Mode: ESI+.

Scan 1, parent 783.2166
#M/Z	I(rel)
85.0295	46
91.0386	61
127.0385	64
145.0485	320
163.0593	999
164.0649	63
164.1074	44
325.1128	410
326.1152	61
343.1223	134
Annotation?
By mass alone: 163.0593 C6H11O5+, 127.0385 C6H7O3+, 91.0386 C3H7O3+. Commonly read as 163.0593 (hexose oxonium), though other structures fit. No formula scored well. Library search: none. Elutes at 0.4 min.

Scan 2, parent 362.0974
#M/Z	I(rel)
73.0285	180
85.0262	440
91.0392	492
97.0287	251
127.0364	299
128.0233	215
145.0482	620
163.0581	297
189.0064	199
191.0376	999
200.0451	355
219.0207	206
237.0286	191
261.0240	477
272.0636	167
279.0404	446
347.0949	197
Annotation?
By mass alone: 91.0392 C3H7O3+, 73.0285 C3H5O2+. No formula scored well. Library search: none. Elutes at 0.9 min.

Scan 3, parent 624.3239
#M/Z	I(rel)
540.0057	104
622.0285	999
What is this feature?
Ion formula probably C28H50NO14+. The call may need more than this one scan. Some main peaks are unassigned, so the spectrum may be mixed. Elutes at 4.0 min.

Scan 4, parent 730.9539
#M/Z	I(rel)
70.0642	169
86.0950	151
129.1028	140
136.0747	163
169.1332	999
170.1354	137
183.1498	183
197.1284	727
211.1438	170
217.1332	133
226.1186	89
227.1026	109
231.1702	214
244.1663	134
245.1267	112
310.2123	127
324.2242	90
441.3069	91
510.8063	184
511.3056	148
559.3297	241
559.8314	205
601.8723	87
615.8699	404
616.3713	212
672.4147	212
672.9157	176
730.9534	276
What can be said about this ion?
By mass alone: 169.1332 C9H17N2O+, 70.0642 C4H8N+. Commonly read as 70.0642 (proline immonium), though other structures fit. No formula scored well. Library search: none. Elutes at 4.8 min.

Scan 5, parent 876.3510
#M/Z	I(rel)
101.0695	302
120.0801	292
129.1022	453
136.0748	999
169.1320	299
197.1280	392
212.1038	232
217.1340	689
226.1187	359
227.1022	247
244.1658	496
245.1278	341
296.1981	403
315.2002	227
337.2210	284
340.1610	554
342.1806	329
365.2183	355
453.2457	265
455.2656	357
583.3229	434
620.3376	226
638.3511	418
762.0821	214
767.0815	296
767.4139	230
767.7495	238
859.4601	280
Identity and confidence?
By mass alone: 136.0748 C8H10NO+, 129.1022 C6H13N2O+, 120.0801 C8H10N+. Commonly read as 136.0748 (tyrosine immonium), 120.0801 (phenylalanine immonium), though other structures fit. No formula scored well. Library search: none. Elutes at 4.9 min.

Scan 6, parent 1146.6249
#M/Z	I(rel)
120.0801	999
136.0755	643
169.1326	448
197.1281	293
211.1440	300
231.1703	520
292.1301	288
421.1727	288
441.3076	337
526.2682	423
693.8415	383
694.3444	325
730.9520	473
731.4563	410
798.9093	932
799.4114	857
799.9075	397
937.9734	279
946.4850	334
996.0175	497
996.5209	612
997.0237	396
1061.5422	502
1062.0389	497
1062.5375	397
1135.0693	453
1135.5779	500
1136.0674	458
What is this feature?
By mass alone: 169.1326 C9H17N2O+, 136.0755 C8H10NO+, 120.0801 C8H10N+. Commonly read as 136.0755 (tyrosine immonium), 120.0801 (phenylalanine immonium), though other structures fit. No formula scored well. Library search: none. Elutes at 5.2 min.

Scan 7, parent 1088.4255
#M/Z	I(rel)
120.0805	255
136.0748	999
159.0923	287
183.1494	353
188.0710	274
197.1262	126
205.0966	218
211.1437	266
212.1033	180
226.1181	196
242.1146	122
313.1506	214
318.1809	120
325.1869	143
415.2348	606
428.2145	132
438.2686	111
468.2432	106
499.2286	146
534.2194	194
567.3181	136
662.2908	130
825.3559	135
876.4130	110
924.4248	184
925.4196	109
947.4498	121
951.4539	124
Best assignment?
By mass alone: 136.0748 C8H10NO+, 120.0805 C8H10N+. Commonly read as 136.0748 (tyrosine immonium), 120.0805 (phenylalanine immonium), though other structures fit. No formula scored well. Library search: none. Elutes at 5.2 min.

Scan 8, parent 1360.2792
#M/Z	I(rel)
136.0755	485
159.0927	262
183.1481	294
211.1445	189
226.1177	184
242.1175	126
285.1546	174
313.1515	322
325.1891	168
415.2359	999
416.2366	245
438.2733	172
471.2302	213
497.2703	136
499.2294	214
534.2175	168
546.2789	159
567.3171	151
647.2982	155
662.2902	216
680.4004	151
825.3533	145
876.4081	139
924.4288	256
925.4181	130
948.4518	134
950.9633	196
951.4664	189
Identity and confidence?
By mass alone: 136.0755 C8H10NO+. Commonly read as 136.0755 (tyrosine immonium), though other structures fit. No formula scored well. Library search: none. Elutes at 5.2 min.

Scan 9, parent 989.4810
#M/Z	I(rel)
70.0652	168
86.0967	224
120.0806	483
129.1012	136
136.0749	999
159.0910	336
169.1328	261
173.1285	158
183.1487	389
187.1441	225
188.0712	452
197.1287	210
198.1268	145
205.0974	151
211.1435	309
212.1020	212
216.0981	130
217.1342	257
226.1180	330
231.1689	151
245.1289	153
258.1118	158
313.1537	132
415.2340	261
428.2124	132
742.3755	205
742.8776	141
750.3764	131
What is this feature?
By mass alone: 169.1328 C9H17N2O+, 159.0910 C10H11N2+, 136.0749 C8H10NO+, 120.0806 C8H10N+, 70.0652 C4H8N+. Commonly read as 159.0910 (tryptophan immonium), 136.0749 (tyrosine immonium), 120.0806 (phenylalanine immonium), though other structures fit. No formula scored well. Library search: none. Elutes at 5.2 min.

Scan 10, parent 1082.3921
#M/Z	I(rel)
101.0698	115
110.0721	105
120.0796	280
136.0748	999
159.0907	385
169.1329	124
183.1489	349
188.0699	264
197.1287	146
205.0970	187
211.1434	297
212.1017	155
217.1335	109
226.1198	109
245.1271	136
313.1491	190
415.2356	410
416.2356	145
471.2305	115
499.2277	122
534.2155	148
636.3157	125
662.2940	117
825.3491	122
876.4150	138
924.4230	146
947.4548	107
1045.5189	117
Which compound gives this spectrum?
By mass alone: 169.1329 C9H17N2O+, 159.0907 C10H11N2+, 136.0748 C8H10NO+, 120.0796 C8H10N+, 101.0698 C4H9N2O+. Commonly read as 159.0907 (tryptophan immonium), 136.0748 (tyrosine immonium), 120.0796 (phenylalanine immonium), though other structures fit. No formula scored well. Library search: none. Elutes at 5.2 min.

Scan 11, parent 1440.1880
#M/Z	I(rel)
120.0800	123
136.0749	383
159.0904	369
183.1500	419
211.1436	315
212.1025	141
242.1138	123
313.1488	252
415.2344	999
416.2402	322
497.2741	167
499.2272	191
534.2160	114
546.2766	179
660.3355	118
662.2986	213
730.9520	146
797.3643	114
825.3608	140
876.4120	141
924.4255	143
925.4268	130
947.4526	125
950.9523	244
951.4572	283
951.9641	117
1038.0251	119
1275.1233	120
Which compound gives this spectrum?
By mass alone: 159.0904 C10H11N2+, 136.0749 C8H10NO+, 120.0800 C8H10N+. Commonly read as 159.0904 (tryptophan immonium), 136.0749 (tyrosine immonium), though other structures fit. No formula scored well. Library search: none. Elutes at 5.3 min.

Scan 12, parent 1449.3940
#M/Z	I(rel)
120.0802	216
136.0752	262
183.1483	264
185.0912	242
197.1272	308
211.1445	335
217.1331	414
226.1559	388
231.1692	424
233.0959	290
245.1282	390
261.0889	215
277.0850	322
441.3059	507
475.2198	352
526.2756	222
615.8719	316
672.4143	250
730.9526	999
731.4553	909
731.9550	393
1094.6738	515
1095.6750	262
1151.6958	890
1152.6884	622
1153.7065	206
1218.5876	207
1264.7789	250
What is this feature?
By mass alone: 136.0752 C8H10NO+, 120.0802 C8H10N+. Commonly read as 136.0752 (tyrosine immonium), 120.0802 (phenylalanine immonium), though other structures fit. No formula scored well. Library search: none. Elutes at 5.3 min.

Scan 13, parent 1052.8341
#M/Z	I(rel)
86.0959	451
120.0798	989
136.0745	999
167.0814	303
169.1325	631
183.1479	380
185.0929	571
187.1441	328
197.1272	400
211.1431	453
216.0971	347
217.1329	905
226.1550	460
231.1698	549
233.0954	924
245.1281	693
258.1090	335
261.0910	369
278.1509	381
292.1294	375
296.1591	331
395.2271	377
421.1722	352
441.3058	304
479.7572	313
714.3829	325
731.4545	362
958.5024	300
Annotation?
By mass alone: 169.1325 C9H17N2O+, 120.0798 C8H10N+, 86.0959 C5H12N+. Commonly read as 120.0798 (phenylalanine immonium), 86.0959 (leucine or isoleucine immonium), though other structures fit. No formula scored well. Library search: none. Elutes at 5.4 min.

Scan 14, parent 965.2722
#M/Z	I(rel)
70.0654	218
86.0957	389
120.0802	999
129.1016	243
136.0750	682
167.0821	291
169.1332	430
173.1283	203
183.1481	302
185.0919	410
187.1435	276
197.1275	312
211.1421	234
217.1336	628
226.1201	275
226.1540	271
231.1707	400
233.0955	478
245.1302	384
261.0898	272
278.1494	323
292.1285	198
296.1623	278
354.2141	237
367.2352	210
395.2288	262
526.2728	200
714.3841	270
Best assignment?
By mass alone: 169.1332 C9H17N2O+, 136.0750 C8H10NO+, 129.1016 C6H13N2O+, 120.0802 C8H10N+, 86.0957 C5H12N+, 70.0654 C4H8N+. Commonly read as 136.0750 (tyrosine immonium), 120.0802 (phenylalanine immonium), 86.0957 (leucine or isoleucine immonium), though other structures fit. No formula scored well. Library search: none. Elutes at 5.4 min.

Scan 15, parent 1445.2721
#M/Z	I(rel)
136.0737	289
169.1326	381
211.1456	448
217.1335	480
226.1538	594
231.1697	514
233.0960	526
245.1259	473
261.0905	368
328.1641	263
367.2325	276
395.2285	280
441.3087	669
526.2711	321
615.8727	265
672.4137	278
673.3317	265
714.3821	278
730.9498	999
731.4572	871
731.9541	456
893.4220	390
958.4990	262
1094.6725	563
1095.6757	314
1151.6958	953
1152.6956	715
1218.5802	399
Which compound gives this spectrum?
By mass alone: 169.1326 C9H17N2O+. No formula scored well. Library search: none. Elutes at 5.4 min.

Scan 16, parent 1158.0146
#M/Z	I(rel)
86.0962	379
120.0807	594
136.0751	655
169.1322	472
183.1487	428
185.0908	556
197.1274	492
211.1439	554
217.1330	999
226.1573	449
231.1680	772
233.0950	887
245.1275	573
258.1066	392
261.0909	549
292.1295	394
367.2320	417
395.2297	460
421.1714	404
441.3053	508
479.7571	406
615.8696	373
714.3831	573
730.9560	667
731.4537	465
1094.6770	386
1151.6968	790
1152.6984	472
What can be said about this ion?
By mass alone: 136.0751 C8H10NO+, 120.0807 C8H10N+, 86.0962 C5H12N+. Commonly read as 136.0751 (tyrosine immonium), 120.0807 (phenylalanine immonium), 86.0962 (leucine or isoleucine immonium), though other structures fit. No formula scored well. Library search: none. Elutes at 5.4 min.

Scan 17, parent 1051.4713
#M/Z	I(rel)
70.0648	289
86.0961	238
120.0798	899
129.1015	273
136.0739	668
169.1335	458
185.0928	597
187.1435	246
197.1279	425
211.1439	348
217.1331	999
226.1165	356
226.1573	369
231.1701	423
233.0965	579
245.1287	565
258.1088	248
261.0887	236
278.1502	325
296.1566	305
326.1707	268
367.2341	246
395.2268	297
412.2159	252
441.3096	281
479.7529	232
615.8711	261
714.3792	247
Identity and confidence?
By mass alone: 129.1015 C6H13N2O+, 120.0798 C8H10N+, 86.0961 C5H12N+, 70.0648 C4H8N+. Commonly read as 120.0798 (phenylalanine immonium), 86.0961 (leucine or isoleucine immonium), 70.0648 (proline immonium), though other structures fit. No formula scored well. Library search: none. Elutes at 5.5 min.

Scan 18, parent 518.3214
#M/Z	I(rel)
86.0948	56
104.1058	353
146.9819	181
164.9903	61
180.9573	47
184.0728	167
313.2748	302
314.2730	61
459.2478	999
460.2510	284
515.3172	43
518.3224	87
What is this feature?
Ion formula C24H50NNaO7P+; adduct and structure open. Elutes at 7.0 min.

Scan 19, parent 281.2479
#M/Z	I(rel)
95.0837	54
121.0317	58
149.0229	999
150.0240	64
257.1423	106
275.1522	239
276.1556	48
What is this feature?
Ion formula probably C18H33O2+. The call may need more than this one scan. Some main peaks are unassigned, so the spectrum may be mixed. Elutes at 7.4 min.

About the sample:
Organism or sample type: Bos taurus (cow) with fermenting bacteria
Acquired on: maXis
Study design: Metabolite profiling of commercial and homemade yogurts, milk with yogurt culture, and organic milk from a food metabolomics class project. Samples differ by product type and brand, with a few runs of solvent blanks and standards.
Sample metadata: material: milk with yogurt culture; extract: ethanol-water (19:1); brand: homemade (Horizon milk + Oikos yogurt); method: C18 reverse phase, positive ESI, maXis Impact
Title: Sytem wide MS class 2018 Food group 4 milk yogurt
